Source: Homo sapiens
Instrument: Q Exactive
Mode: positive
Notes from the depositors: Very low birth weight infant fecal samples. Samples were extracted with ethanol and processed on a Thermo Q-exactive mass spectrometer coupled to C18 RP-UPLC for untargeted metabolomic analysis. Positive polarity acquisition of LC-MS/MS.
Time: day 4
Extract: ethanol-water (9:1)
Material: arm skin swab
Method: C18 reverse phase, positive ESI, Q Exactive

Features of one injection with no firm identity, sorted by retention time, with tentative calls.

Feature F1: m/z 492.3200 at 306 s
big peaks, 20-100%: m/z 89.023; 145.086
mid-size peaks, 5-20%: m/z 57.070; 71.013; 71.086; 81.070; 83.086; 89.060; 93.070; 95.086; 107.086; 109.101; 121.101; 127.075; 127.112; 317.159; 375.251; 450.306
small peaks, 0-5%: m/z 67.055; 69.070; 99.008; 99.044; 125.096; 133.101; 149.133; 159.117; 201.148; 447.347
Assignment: Likely formula C24H42O9 ([M+NH4]+, ion C24H46NO9+). A better scan would help confirm this.
Peak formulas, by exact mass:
- 450.306: C22H44NO8+ (C2H2O lost)
- 375.251: C23H35O4+
- 317.159: C15H25O7+
- 201.148: C11H21O3+
- 159.117: C12H15+
- 149.133: C11H17+
- 145.086: C7H13O3+
- 133.101: C10H13+
- 127.112: C8H15O+
- 127.075: C7H11O2+
- 109.101: C8H13+
- 107.086: C8H11+
- 99.044: C5H7O2+
- 99.008: C4H3O3+
- 95.086: C7H11+
- 93.070: C7H9+
- 89.060: C4H9O2+
- 89.023: C3H5O3+
- 83.086: C6H11+
- 81.070: C6H9+
- 71.086: C5H11+
- 71.013: C3H3O2+
- 69.070: C5H9+
- 67.055: C5H7+
- 57.070: C4H9+

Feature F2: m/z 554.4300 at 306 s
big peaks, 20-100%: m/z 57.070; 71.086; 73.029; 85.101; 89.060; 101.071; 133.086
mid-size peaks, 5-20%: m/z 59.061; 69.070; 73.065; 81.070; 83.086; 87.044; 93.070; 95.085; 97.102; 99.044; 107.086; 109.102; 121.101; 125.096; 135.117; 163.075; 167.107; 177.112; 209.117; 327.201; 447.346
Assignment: Best ion formula, uncertain: C28H60NO9+. A better scan would help confirm this.
Peak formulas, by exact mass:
- 327.201: C14H31O8+
- 209.117: C12H17O3+
- 177.112: C8H17O4+
- 167.107: C10H15O2+
- 163.075: C10H11O2+
- 135.117: C10H15+
- 133.086: C6H13O3+
- 109.102: C8H13+
- 107.086: C8H11+
- 99.044: C5H7O2+
- 97.102: C7H13+
- 95.085: C7H11+
- 93.070: C7H9+
- 89.060: C4H9O2+
- 87.044: C4H7O2+
- 85.101: C6H13+
- 83.086: C6H11+
- 81.070: C6H9+
- 73.065: C4H9O+
- 73.029: C3H5O2+
- 71.086: C5H11+
- 69.070: C5H9+
- 57.070: C4H9+
Possible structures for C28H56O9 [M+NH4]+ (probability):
- 0.14 CCCCCCCCCCCCCC(=O)OCCOCCOCCOCCOCCOCCOCCO
- 0.86 none of these

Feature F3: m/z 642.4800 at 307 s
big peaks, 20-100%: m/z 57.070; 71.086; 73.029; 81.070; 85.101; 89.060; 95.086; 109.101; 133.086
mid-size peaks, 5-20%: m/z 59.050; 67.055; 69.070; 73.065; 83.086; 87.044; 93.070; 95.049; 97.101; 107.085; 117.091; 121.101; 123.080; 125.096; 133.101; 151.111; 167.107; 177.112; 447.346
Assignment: Likely formula C32H64O11 ([M+NH4]+, ion C32H68NO11+). A better scan would help confirm this.
Peak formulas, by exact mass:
- 177.112: C8H17O4+
- 167.107: C10H15O2+
- 151.111: C10H15O+
- 133.101: C10H13+
- 133.086: C6H13O3+
- 117.091: C6H13O2+
- 109.101: C8H13+
- 107.085: C8H11+
- 97.101: C7H13+
- 95.086: C7H11+
- 95.049: C6H7O+
- 93.070: C7H9+
- 89.060: C4H9O2+
- 87.044: C4H7O2+
- 85.101: C6H13+
- 83.086: C6H11+
- 81.070: C6H9+
- 73.065: C4H9O+
- 73.029: C3H5O2+
- 71.086: C5H11+
- 69.070: C5H9+
- 67.055: C5H7+
- 59.050: C3H7O+
- 57.070: C4H9+
Possible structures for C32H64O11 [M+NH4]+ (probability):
- 0.13 CCCCCCCCCCCCCOCCOCCOCCOCCOCCOCCOCCOCCOCCOC=O (in silico)
- 0.05 CCCCCCCCCCCCCOCCOCCOCCOCCOCCOCCOCCOCCOCCC(=O)O
- 0.82 none of these

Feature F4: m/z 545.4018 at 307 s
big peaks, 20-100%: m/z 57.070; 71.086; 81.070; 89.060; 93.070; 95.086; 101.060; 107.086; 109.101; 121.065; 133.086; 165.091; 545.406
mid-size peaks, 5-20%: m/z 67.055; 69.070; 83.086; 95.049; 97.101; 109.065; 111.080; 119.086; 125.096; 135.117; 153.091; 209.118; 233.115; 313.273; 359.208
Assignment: Likely formula C28H58O8 ([M+Na]+, ion C28H58NaO8+). This ion alone may not settle the call.
Peak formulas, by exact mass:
- 545.406: C28H58NaO8+ (precursor)
- 313.273: C19H37O3+
- 209.118: C12H17O3+
- 165.091: C10H13O2+
- 153.091: C9H13O2+
- 135.117: C10H15+
- 121.065: C8H9O+
- 119.086: C9H11+
- 111.080: C7H11O+
- 109.101: C8H13+
- 109.065: C7H9O+
- 107.086: C8H11+
- 101.060: C5H9O2+
- 97.101: C7H13+
- 95.086: C7H11+
- 95.049: C6H7O+
- 93.070: C7H9+
- 83.086: C6H11+
- 81.070: C6H9+
- 71.086: C5H11+
- 69.070: C5H9+
- 67.055: C5H7+
- 57.070: C4H9+

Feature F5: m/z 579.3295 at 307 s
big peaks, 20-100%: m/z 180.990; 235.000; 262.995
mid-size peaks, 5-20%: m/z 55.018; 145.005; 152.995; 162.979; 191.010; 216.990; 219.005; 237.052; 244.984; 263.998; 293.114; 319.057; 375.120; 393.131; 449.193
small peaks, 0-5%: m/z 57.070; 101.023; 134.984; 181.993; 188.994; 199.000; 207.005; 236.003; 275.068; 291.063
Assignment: Best ion formula, uncertain: C28H52O10P+.
Peak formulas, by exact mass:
- 449.193: C20H34O9P+
- 393.131: C16H26O9P+
- 293.114: C12H22O6P+
- 262.995: C8H8O8P+
- 244.984: C8H6O7P+
- 237.052: C8H14O6P+
- 235.000: C7H8O7P+
- 219.005: C7H8O6P+
- 216.990: C7H6O6P+
- 191.010: C6H8O5P+
- 188.994: C6H6O5P+
- 180.990: C4H6O6P+
- 162.979: C4H4O5P+
- 152.995: C3H6O5P+
- 145.005: C5H6O3P+
- 57.070: C4H9+
- 55.018: C3H3O+

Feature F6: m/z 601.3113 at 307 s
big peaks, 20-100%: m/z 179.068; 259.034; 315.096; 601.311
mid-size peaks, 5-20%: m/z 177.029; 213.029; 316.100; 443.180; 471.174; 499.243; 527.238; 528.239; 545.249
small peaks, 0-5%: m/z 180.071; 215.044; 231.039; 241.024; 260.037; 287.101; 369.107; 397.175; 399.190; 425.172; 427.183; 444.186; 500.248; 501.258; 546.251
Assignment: Likely formula C28H51O10P ([M+Na]+, ion C28H51NaO10P+).
Peak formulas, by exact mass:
- 601.311: C28H51NaO10P+ (precursor)
- 545.249: C24H43NaO10P+ (C4H8 lost)
- 527.238: C24H41NaO9P+ (C4H10O lost)
- 471.174: C20H33NaO9P+
- 443.180: C19H33NaO8P+
- 369.107: C15H23NaO7P+
- 315.096: C12H21NaO6P+
- 287.101: C11H21NaO5P+
- 259.034: C8H13NaO6P+
- 215.044: C7H13NaO4P+
- 213.029: C7H11NaO4P+
- 179.068: C8H12NaO3+
- 177.029: C4H11NaO4P+

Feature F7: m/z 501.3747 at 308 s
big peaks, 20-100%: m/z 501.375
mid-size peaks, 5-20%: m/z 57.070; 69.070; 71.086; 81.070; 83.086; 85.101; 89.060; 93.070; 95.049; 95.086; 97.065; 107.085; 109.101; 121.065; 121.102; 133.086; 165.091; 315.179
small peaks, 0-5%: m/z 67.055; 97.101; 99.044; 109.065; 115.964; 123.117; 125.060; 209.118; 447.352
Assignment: Best ion formula, uncertain: C28H53O7+. A better scan would help confirm this.
Peak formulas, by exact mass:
- 501.375: C28H53O7+ (precursor)
- 315.179: C16H27O6+
- 209.118: C12H17O3+
- 165.091: C10H13O2+
- 125.060: C7H9O2+
- 123.117: C9H15+
- 121.065: C8H9O+
- 109.101: C8H13+
- 109.065: C7H9O+
- 107.085: C8H11+
- 99.044: C5H7O2+
- 97.101: C7H13+
- 97.065: C6H9O+
- 95.086: C7H11+
- 95.049: C6H7O+
- 93.070: C7H9+
- 85.101: C6H13+
- 83.086: C6H11+
- 81.070: C6H9+
- 71.086: C5H11+
- 69.070: C5H9+
- 67.055: C5H7+
- 57.070: C4H9+

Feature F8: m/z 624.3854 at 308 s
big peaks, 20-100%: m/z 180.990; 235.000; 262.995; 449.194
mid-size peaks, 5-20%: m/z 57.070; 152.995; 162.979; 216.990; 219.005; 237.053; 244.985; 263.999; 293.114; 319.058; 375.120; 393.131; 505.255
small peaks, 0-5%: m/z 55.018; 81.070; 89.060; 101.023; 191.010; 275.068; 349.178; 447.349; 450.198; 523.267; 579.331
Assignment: Best ion formula, uncertain: C30H59NO10P+.
Peak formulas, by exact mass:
- 579.331: C28H52O10P+ (C2H7N lost)
- 319.058: C12H16O8P+
- 293.114: C12H22O6P+
- 262.995: C8H8O8P+
- 244.985: C8H6O7P+
- 237.053: C8H14O6P+
- 235.000: C7H8O7P+
- 219.005: C7H8O6P+
- 216.990: C7H6O6P+
- 191.010: C6H8O5P+
- 180.990: C4H6O6P+
- 162.979: C4H4O5P+
- 152.995: C3H6O5P+
- 57.070: C4H9+

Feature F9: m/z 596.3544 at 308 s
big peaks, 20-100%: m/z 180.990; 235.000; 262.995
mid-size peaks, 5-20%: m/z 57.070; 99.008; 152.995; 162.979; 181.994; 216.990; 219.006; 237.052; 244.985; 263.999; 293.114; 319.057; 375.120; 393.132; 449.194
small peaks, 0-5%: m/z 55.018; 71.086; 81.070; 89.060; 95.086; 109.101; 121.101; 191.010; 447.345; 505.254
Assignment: Likely formula C28H51O10P ([M+NH4]+, ion C28H55NO10P+).
Peak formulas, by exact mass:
- 319.057: C12H16O8P+
- 293.114: C12H22O6P+
- 262.995: C8H8O8P+
- 244.985: C8H6O7P+
- 237.052: C8H14O6P+
- 235.000: C7H8O7P+
- 219.006: C7H8O6P+
- 216.990: C7H6O6P+
- 180.990: C4H6O6P+
- 162.979: C4H4O5P+
- 152.995: C3H6O5P+
- 109.101: C8H13+
- 99.008: C4H3O3+
- 81.070: C6H9+
- 57.070: C4H9+
Possible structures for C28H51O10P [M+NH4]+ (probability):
- 0.16 CCCCOC(=O)CC(C(=O)OCCCC)P(=O)(OCCCC)C(CC(=O)OCCCC)C(=O)OCCCC (in silico)
- 0.84 none of these

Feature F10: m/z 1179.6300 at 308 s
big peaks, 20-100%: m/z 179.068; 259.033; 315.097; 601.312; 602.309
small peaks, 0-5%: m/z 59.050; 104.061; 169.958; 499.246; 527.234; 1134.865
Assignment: Best ion formula, uncertain: C56H102NaO20P2+. This ion alone may not settle the call. Some main peaks are unassigned, so the spectrum may be mixed.

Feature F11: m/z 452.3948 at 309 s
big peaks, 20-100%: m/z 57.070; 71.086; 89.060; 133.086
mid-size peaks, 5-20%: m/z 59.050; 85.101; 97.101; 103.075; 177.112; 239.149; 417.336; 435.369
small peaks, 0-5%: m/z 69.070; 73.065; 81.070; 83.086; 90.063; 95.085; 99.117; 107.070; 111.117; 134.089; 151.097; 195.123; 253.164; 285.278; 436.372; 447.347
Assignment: Tentatively CCCCCCCCCCCCCCOCCOCCOCCOCCOCCO or a related isomer (C24H50O6, [M+NH4]+). Class: Organooxygen compounds.
Peak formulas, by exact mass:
- 435.369: C24H51O6+ (NH3 lost)
- 239.149: C10H23O6+
- 151.097: C6H15O4+
- 103.075: C5H11O2+
- 97.101: C7H13+
- 85.101: C6H13+
- 83.086: C6H11+
- 73.065: C4H9O+
- 71.086: C5H11+
- 69.070: C5H9+
- 59.050: C3H7O+
- 57.070: C4H9+
Possible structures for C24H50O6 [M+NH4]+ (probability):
- 0.55 CCCCCCCCCCCCCCOCCOCCOCCOCCOCCO
- 0.45 none of these

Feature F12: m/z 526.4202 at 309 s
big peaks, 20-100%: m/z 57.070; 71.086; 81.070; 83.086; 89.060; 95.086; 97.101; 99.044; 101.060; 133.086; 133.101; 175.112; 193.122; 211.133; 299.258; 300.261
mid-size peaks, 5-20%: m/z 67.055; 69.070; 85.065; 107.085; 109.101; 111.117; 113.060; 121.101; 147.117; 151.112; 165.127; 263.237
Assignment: Small ions: 147.117 C11H15+, 133.101 C10H13+, 111.117 C8H15+, 109.101 C8H13+, 107.085 C8H11+, 97.101 C7H13+, 95.086 C7H11+, 89.060 C4H9O2+, 83.086 C6H11+, 81.070 C6H9+, 71.086 C5H11+, 69.070 C5H9+, 67.055 C5H7+, 57.070 C4H9+. No confident formula. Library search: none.

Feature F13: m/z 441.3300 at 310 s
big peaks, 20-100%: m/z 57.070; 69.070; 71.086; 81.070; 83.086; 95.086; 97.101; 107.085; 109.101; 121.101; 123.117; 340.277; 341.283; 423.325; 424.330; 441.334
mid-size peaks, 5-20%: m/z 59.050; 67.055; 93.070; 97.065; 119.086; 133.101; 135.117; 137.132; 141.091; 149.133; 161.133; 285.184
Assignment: Small ions: 161.133 C12H17+, 149.133 C11H17+, 137.132 C10H17+, 135.117 C10H15+, 133.101 C10H13+, 123.117 C9H15+, 119.086 C9H11+, 109.101 C8H13+, 107.085 C8H11+, 97.101 C7H13+, 95.086 C7H11+, 93.070 C7H9+, 83.086 C6H11+, 81.070 C6H9+, 71.086 C5H11+, 69.070 C5H9+, 67.055 C5H7+, 59.050 C3H7O+, 57.070 C4H9+. Tentative formulas, best first: C24H45N2O5+ (score 0.15, explains 90%). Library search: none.

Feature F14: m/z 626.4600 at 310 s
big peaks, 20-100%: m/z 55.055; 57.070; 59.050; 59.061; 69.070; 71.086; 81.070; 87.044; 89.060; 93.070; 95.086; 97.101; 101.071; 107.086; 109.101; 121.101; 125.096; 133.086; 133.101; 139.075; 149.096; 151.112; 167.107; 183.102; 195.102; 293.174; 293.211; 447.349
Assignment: Best ion formula, uncertain: C35H64NO8+.
Peak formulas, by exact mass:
- 447.349: C28H47O4+
- 293.211: C18H29O3+
- 293.174: C17H25O4+
- 195.102: C11H15O3+
- 183.102: C10H15O3+
- 167.107: C10H15O2+
- 151.112: C10H15O+
- 149.096: C10H13O+
- 139.075: C8H11O2+
- 133.101: C10H13+
- 109.101: C8H13+
- 107.086: C8H11+
- 97.101: C7H13+
- 95.086: C7H11+
- 93.070: C7H9+
- 87.044: C4H7O2+
- 81.070: C6H9+
- 71.086: C5H11+
- 69.070: C5H9+
- 59.050: C3H7O+
- 57.070: C4H9+
- 55.055: C4H7+

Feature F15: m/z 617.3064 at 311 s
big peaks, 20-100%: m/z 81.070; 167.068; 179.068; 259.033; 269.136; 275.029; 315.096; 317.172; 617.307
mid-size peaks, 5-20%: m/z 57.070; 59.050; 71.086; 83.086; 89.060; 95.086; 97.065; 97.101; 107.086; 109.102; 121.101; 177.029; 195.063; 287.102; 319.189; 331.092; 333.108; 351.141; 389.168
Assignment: Small ions: 109.102 C8H13+, 107.086 C8H11+, 97.101 C7H13+, 95.086 C7H11+, 89.060 C4H9O2+, 83.086 C6H11+, 81.070 C6H9+, 71.086 C5H11+, 59.050 C3H7O+, 57.070 C4H9+. No confident formula. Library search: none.

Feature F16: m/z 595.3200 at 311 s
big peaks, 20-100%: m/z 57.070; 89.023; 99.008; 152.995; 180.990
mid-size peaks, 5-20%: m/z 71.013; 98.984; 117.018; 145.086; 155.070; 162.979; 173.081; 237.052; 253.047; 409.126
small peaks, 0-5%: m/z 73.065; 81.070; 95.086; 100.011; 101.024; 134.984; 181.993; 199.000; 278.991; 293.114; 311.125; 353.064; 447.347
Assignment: Best ion formula, uncertain: C28H52O11P+.
Peak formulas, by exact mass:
- 409.126: C16H26O10P+
- 253.047: C8H14O7P+
- 237.052: C8H14O6P+
- 199.000: C4H8O7P+
- 180.990: C4H6O6P+
- 173.081: C8H13O4+
- 162.979: C4H4O5P+
- 155.070: C8H11O3+
- 152.995: C3H6O5P+
- 145.086: C7H13O3+
- 117.018: C4H5O4+
- 99.008: C4H3O3+
- 98.984: H4O4P+
- 89.023: C3H5O3+
- 71.013: C3H3O2+
- 57.070: C4H9+

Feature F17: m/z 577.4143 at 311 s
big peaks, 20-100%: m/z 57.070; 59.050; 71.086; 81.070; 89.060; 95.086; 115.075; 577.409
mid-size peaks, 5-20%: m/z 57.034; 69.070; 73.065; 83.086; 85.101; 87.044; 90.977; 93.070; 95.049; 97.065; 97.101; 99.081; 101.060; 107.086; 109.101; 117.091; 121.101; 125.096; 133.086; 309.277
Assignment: Small ions: 109.101 C8H13+, 107.086 C8H11+, 97.101 C7H13+, 95.086 C7H11+, 93.070 C7H9+, 89.060 C4H9O2+, 87.044 C4H7O2+, 85.101 C6H13+, 83.086 C6H11+, 81.070 C6H9+, 71.086 C5H11+, 69.070 C5H9+, 59.050 C3H7O+, 57.070 C4H9+, 57.034 C3H5O+. No confident formula. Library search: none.

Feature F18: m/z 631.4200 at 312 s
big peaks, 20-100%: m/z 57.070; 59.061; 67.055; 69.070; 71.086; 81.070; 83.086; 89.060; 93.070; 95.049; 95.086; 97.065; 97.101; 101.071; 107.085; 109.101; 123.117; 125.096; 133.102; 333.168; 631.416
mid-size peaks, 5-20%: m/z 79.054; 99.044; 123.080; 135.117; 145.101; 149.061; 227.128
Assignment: Best ion formula, uncertain: C37H59O8+.
Peak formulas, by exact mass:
- 631.416: C37H59O8+ (precursor)
- 333.168: C19H25O5+
- 227.128: C12H19O4+
- 149.061: C9H9O2+
- 145.101: C11H13+
- 135.117: C10H15+
- 133.102: C10H13+
- 123.117: C9H15+
- 109.101: C8H13+
- 107.085: C8H11+
- 99.044: C5H7O2+
- 97.101: C7H13+
- 97.065: C6H9O+
- 95.086: C7H11+
- 95.049: C6H7O+
- 93.070: C7H9+
- 83.086: C6H11+
- 81.070: C6H9+
- 79.054: C6H7+
- 71.086: C5H11+
- 69.070: C5H9+
- 67.055: C5H7+
- 57.070: C4H9+

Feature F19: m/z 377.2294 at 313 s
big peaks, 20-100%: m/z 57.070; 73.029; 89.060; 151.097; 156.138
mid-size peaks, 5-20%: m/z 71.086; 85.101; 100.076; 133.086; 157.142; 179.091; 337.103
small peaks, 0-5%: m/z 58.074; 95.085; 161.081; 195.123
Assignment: Best ion formula, uncertain: C22H33O5+. May be an in-source fragment.
Peak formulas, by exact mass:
- 179.091: C7H15O5+
- 151.097: C6H15O4+
- 85.101: C6H13+
- 73.029: C3H5O2+
- 71.086: C5H11+
- 57.070: C4H9+
